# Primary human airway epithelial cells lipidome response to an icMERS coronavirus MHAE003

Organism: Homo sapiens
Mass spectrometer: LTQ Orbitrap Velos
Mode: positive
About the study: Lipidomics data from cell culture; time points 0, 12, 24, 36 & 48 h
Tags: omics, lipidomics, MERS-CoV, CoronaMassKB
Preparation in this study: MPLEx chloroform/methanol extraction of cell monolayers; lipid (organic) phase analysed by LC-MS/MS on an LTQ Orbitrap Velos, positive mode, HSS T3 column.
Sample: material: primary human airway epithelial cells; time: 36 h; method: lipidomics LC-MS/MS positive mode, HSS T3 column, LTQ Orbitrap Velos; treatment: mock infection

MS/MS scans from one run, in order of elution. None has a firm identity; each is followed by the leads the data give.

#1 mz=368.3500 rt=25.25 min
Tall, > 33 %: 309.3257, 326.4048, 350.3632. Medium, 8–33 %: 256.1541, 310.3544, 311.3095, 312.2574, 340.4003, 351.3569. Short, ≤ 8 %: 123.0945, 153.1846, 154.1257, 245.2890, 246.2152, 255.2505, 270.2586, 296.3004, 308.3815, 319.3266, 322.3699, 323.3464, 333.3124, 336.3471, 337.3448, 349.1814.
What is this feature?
Ion formula probably C23H46NO2+. This scan alone may not settle the call. Some main peaks are unassigned, so the spectrum may be mixed.

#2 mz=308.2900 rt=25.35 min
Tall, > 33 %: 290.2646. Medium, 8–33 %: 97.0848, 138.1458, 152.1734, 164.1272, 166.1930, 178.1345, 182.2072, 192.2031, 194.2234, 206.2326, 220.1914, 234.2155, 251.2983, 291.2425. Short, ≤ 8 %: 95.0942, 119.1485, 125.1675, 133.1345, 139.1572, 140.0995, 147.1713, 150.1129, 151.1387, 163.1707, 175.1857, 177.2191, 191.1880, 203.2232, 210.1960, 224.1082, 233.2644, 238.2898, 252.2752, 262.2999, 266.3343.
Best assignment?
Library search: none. No formula scored well. Fragments with one fitting formula: 164.1272 C7H18NO3+, 150.1129 C6H16NO3+.

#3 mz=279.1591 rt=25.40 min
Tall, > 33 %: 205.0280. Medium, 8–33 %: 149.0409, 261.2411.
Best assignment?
The ion is C16H23O4+. This scan alone may not settle the call. Some main peaks are unassigned, so the spectrum may be mixed.

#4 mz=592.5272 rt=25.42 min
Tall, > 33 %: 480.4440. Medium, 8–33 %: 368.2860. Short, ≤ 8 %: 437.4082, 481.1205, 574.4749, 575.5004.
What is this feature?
Likely inorganic or metal-containing ion. This scan alone may not settle the call.

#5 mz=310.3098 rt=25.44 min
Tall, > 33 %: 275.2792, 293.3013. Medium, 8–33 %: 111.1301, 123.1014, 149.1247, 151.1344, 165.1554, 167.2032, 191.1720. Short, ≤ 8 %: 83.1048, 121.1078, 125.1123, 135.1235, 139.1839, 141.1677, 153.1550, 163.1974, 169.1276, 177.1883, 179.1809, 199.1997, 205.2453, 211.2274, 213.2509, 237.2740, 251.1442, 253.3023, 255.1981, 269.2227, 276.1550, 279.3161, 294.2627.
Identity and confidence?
Ion formula probably C20H40NO+. Some main peaks are unassigned, so the spectrum may be mixed.

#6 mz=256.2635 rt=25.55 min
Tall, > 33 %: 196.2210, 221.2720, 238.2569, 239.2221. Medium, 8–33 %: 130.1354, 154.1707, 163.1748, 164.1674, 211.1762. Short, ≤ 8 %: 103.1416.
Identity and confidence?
Ion formula probably C16H34NO+.

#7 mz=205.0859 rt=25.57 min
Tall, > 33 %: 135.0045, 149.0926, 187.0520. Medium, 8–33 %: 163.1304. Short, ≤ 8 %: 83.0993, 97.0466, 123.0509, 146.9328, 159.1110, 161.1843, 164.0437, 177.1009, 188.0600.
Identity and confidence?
Ion formula probably C12H13O3+. This scan alone may not settle the call. Some main peaks are unassigned, so the spectrum may be mixed.

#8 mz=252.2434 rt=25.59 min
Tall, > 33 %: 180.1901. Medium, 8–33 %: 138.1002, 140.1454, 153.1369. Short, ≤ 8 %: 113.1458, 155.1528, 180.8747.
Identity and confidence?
The ion is C15H30N3+. This scan alone may not settle the call. Some main peaks are unassigned, so the spectrum may be mixed.

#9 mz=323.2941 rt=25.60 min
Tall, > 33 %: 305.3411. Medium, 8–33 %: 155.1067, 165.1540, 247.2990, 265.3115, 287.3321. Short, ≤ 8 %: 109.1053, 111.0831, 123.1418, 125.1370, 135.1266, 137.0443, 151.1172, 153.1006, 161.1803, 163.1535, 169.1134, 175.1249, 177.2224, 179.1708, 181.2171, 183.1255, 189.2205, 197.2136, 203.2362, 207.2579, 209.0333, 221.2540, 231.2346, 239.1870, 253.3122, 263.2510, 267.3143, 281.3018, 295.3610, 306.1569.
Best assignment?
Ion formula probably C21H39O2+. This scan alone may not settle the call. Some main peaks are unassigned, so the spectrum may be mixed.

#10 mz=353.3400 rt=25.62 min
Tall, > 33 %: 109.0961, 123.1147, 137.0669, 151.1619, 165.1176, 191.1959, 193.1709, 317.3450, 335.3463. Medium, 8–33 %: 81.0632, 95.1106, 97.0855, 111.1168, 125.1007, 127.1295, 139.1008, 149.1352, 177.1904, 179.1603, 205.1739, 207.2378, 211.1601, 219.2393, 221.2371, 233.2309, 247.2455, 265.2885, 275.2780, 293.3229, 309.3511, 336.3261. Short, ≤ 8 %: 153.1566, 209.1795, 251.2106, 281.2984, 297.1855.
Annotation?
The ion is C23H45O2+. This scan alone may not settle the call. Some main peaks are unassigned, so the spectrum may be mixed.

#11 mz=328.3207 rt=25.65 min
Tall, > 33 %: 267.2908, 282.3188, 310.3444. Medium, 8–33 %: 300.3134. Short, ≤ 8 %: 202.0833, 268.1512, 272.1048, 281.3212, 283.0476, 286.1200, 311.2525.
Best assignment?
Ion formula probably C20H42NO2+.

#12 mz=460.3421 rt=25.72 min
Tall, > 33 %: 387.2545 [C24H35O4+ (C4H11N lost)], 443.3503. Short, ≤ 8 %: 386.3611, 387.9166, 404.2502.
Identity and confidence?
The ion is C28H46NO4+. This scan alone may not settle the call.
Ranked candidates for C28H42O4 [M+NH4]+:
CC(C)(C)c1cc(OOc2cc(C(C)(C)C)c(O)c(C(C)(C)C)c2)cc(C(C)(C)C)c1O: 0.17
not listed: 0.83

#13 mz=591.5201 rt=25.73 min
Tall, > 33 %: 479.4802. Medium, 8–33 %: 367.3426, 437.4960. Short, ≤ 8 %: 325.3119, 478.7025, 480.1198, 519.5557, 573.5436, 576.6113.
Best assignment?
Likely inorganic or metal-containing ion. This scan alone may not settle the call.

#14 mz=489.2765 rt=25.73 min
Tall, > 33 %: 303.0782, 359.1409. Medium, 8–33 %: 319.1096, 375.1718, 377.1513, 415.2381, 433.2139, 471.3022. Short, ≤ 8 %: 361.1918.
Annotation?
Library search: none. Candidate ion formulas, none certain: C28H42O5P+, score 0.18. Precursor loses C4H8 to 433.2139.

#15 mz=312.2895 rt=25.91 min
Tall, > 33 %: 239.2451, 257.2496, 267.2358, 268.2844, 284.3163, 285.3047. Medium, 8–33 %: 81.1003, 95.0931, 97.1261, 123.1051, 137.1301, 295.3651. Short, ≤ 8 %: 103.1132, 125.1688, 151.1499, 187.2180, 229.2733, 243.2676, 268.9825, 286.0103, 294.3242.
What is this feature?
Ion formula probably C19H38NO2+. Some main peaks are unassigned, so the spectrum may be mixed.

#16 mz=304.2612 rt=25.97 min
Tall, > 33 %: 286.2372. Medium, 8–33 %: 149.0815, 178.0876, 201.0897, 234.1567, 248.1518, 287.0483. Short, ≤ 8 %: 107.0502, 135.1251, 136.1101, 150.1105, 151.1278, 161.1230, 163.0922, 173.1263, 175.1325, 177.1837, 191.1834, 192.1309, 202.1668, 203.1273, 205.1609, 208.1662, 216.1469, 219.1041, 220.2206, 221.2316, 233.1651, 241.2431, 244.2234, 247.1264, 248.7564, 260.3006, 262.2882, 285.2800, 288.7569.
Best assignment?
The ion is C18H35NNaO+. This ion alone may not settle the call.
